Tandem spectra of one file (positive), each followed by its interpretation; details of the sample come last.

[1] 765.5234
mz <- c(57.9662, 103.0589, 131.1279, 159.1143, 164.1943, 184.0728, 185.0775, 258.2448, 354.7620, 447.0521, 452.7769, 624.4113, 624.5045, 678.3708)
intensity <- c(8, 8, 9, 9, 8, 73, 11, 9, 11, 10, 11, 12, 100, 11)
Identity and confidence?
Losses from the precursor: C2H8NO4P to 624.5045.

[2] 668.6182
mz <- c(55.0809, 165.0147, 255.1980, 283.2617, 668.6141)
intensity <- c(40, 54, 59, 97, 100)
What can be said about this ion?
Best ion formula, uncertain: C41H82NO5+.
Peaks: 255.1980 C18H25N+• | 283.2617 C18H35O2+ | 668.6141 C41H82NO5+ (precursor)

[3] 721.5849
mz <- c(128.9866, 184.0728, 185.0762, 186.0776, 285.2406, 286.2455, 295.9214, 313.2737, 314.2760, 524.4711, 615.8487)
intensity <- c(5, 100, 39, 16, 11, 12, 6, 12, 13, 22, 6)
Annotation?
Best ion formula, uncertain: C39H82N2O7P+. This ion alone may not settle the call.
Peaks: 184.0728 C5H15NO4P+ | 285.2406 C17H33O3+ | 313.2737 C19H37O3+

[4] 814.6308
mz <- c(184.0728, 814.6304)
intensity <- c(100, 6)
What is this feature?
Likely formula C46H88NO8P ([M+H]+, ion C46H89NO8P+). A better scan would help confirm this.
Peaks: 184.0728 C5H15NO4P+ | 814.6304 C46H89NO8P+ (precursor)

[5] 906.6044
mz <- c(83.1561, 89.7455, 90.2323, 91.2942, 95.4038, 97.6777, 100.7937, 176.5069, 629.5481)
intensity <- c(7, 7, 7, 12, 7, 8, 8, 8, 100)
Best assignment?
Likely formula C47H85O13P ([M+NH4]+, ion C47H89NO13P+). Class: Glycerophospholipids. A better scan would help confirm this.
Peaks: 629.5481 C41H73O4+

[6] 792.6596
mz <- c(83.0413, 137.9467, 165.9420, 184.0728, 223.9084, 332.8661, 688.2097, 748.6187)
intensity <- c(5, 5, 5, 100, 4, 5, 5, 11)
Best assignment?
Tentatively the lipid SM 38:1;O3 (C43H87N2O7P, [M+NH4]+).
Peaks: 184.0728 C5H15NO4P+ | 748.6187 C42H87NO7P+ (loss of CH4N2)

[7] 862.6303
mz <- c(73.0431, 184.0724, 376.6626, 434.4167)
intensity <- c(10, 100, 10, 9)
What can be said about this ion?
Likely formula C50H88NO8P ([M+H]+, ion C50H89NO8P+).
Peaks: 184.0724 C5H15NO4P+

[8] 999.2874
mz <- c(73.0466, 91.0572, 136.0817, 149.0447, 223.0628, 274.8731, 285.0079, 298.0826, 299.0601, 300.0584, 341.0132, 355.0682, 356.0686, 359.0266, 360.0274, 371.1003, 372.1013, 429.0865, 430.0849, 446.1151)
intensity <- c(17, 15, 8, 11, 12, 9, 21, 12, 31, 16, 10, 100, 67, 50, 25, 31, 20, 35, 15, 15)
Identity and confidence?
Reads as siloxane background ion.

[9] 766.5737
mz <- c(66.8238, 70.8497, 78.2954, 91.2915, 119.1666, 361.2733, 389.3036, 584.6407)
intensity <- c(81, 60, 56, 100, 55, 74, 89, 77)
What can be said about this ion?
Best ion formula, uncertain: C44H81NO7P+. Some main peaks are unassigned, so the spectrum may be mixed.

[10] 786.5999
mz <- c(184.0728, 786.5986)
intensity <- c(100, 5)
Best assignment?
The ion is C44H85NO8P+. Class: Glycerophospholipids. A better scan would help confirm this.
Peaks: 184.0728 C5H15NO4P+ | 786.5986 C44H85NO8P+ (precursor)

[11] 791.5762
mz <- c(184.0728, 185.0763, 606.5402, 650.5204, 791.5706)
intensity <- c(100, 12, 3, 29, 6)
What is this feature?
Tentatively the lipid PC O-38:7 (C46H80NO7P, [M+H]+). What was isolated is the M+1 isotope of that ion.

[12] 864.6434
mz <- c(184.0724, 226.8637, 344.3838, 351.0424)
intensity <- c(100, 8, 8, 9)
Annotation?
Likely formula C50H90NO8P ([M+H]+, ion C50H91NO8P+).
Peaks: 184.0724 C5H15NO4P+

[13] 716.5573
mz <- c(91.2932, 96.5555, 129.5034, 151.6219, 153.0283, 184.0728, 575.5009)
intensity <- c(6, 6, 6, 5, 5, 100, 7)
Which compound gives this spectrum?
Likely the lipid PC O-32:2 (C40H78NO7P, [M+H]+).
Peaks: 184.0728 C5H15NO4P+ | 575.5009 C37H67O4+

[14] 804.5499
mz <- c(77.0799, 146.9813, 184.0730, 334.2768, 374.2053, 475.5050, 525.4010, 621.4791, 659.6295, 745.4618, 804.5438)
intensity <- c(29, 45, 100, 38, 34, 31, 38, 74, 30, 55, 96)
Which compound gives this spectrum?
Best ion formula, uncertain: C44H80NNaO8P+. This ion alone may not settle the call.
Peaks: 146.9813 C2H5NaO4P+ | 374.2053 C16H34NNaO5P+ | 525.4010 C29H59NaO4P+ | 804.5438 C44H80NNaO8P+ (precursor)

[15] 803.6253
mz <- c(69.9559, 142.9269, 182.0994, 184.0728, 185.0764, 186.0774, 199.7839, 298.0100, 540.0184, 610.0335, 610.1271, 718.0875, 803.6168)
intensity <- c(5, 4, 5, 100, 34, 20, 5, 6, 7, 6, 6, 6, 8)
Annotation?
Tentatively the lipid PC 36:2 (C44H84NO8P, [M+NH4]+). This ion alone may not settle the call.
Peaks: 184.0728 C5H15NO4P+ | 803.6168 C44H88N2O8P+ (precursor)

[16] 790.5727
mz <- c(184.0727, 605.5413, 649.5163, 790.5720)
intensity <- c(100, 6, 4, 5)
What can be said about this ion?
Likely the lipid PC O-38:7 (C46H80NO7P, [M+H]+).
Peaks: 184.0727 C5H15NO4P+ | 790.5720 C46H81NO7P+ (precursor)

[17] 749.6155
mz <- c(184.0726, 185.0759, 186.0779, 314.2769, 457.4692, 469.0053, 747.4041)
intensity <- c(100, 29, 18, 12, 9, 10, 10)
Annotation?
Best ion formula, uncertain: C41H86N2O7P+. This ion alone may not settle the call.
Peaks: 184.0726 C5H15NO4P+ | 457.4692 C28H61N2O2+

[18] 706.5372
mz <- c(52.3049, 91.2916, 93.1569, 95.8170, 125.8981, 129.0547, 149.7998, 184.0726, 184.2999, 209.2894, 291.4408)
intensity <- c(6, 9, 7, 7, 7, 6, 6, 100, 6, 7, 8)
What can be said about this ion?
Likely formula C38H76NO8P ([M+H]+, ion C38H77NO8P+). Class: Glycerophospholipids.
Peaks: 129.0547 C6H9O3+ | 184.0726 C5H15NO4P+

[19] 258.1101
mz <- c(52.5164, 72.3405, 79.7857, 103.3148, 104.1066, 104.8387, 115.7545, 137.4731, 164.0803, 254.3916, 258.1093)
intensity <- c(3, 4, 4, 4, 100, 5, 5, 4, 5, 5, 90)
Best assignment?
Best ion formula, uncertain: C8H21NO6P+. A better scan would help confirm this.
Peaks: 104.1066 C5H14NO+ | 258.1093 C8H21NO6P+ (precursor)

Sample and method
Organism or sample type: Homo sapiens
Acquired on: Thermo Q Exactive Orbitrap
Sample metadata: material: prostate cancer cells; genotype: empty vector control; extract: butanol-methanol 1:1; strain: CWR22res; chromatography: Reversed phase; Acquity CSH C18 (100 x 2.1mm, 1.7um); condition: CWR22res_EV
Title: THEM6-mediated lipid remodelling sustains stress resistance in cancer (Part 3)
